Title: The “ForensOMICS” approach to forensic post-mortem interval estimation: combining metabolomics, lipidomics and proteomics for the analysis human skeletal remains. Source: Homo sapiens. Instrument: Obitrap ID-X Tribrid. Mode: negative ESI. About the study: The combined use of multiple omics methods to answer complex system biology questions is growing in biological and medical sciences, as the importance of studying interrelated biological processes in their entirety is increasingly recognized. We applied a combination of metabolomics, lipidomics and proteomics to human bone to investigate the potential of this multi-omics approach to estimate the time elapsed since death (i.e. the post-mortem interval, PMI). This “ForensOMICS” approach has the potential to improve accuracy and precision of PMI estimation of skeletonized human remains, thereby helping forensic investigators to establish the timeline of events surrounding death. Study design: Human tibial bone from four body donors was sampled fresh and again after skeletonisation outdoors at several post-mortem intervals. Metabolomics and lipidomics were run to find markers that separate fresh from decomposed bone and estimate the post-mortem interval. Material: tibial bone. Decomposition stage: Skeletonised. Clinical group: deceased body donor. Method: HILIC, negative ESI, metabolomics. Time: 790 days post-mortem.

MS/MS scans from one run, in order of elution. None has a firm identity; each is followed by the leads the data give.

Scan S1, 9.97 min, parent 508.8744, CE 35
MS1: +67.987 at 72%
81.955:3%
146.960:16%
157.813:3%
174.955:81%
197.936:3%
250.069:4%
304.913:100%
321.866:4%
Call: Likely inorganic or metal-containing ion. Confidence 0.80.

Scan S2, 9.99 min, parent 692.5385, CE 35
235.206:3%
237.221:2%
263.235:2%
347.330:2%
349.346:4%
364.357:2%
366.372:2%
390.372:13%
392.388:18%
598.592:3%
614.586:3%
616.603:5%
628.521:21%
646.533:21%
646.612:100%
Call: Likely inorganic or metal-containing ion. A better scan would help confirm this. Confidence 0.78. The spectrum may be mixed.

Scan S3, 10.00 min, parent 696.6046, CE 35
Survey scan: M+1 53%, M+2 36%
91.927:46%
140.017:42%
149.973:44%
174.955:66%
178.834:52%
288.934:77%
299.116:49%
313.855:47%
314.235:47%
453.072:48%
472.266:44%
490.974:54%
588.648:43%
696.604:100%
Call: Likely inorganic or metal-containing ion. Confidence 0.65.

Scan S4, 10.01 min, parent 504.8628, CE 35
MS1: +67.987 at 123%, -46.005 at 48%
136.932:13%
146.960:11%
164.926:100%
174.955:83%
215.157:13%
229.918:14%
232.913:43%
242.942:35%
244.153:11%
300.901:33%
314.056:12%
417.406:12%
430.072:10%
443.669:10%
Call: Likely inorganic or metal-containing ion. Confidence 0.80.

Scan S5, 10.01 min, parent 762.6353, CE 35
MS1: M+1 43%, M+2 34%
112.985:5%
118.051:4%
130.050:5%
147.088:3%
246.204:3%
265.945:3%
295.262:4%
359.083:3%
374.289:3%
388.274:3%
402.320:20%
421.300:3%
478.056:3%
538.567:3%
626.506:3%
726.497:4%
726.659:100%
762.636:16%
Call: Tentatively the lipid Cer 44:0;O5 (C44H89NO6, [M+Cl]-). Confidence 0.62.
Peak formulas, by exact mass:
  118.051 C4H8NO3-
  130.050 C5H8NO3-
  402.320 C22H44NO5-
  726.659 C44H88NO6-
  762.636 C44H89ClNO6- precursor

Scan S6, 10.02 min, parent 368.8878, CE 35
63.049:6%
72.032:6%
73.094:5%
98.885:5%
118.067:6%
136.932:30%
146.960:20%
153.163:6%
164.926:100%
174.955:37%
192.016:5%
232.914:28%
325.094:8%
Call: Likely inorganic or metal-containing ion. Confidence 0.80. The spectrum may be mixed.

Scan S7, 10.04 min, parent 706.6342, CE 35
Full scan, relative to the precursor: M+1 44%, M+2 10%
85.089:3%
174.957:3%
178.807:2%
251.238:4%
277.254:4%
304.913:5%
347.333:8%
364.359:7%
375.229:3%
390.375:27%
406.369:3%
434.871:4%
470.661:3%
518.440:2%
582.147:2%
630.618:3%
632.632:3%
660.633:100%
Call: Probably Cer 43:2;O2, C43H83NO3, as [M+HCOO]-. A better scan would help confirm this. Confidence 0.70.
Peak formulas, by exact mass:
  251.238 C17H31O-
  277.254 C19H33O-
  347.333 C24H43O-
  364.359 C24H46NO-
  390.375 C26H48NO-
  660.633 C43H82NO3-

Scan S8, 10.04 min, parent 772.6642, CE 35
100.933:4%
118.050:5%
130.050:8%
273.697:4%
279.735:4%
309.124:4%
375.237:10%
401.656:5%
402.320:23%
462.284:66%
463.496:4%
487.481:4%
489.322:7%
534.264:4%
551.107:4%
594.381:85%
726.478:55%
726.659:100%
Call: Best ion formula, uncertain: C45H90NO8-. A better scan would help confirm this. Some main peaks are unassigned, so the spectrum may be mixed. The spectrum may be mixed.

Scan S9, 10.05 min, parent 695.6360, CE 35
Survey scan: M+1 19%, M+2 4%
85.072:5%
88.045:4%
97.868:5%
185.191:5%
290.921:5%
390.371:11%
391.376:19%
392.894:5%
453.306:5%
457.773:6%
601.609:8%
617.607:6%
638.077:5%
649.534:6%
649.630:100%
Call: Ion formula C43H84NO5-; adduct and structure open. Likely class: Sphingolipids. The selected precursor is its M+1 isotope peak. Confidence 0.93.

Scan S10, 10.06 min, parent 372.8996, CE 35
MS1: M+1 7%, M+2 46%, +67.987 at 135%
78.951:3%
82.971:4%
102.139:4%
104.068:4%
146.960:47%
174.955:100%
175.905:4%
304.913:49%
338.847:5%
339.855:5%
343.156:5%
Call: Likely inorganic or metal-containing ion. Confidence 0.80.

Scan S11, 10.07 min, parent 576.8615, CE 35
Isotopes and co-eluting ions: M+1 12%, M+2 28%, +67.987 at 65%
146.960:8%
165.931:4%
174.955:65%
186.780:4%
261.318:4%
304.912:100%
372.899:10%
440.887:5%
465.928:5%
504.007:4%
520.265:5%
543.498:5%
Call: Likely inorganic or metal-containing ion. Confidence 0.80.

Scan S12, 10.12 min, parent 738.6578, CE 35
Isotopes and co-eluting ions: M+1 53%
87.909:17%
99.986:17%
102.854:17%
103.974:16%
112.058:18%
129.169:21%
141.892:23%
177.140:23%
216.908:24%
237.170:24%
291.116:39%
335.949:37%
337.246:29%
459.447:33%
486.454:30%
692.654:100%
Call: Best ion formula, uncertain: C45H88NO6-.

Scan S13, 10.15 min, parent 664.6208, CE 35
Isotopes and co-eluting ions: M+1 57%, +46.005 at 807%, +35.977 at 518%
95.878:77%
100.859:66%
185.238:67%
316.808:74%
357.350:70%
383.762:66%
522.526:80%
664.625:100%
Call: Likely inorganic or metal-containing ion. Confidence 0.65.

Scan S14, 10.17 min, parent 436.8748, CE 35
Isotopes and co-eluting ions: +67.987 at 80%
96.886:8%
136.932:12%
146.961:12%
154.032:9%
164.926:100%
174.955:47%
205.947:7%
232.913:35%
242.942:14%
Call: Likely inorganic or metal-containing ion. Confidence 0.80.

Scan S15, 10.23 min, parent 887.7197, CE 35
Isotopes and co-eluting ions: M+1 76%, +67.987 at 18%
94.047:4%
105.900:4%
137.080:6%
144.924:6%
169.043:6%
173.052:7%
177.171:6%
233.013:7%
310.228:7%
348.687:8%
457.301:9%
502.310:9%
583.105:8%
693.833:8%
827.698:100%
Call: Tentatively the lipid PE-Cer 46:1;O2 (C48H97N2O6P, [M+CH3COO]-). A better scan would help confirm this. Confidence 0.69.
Peak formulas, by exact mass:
  137.080 C5H13O4-
  827.698 C48H96N2O6P-
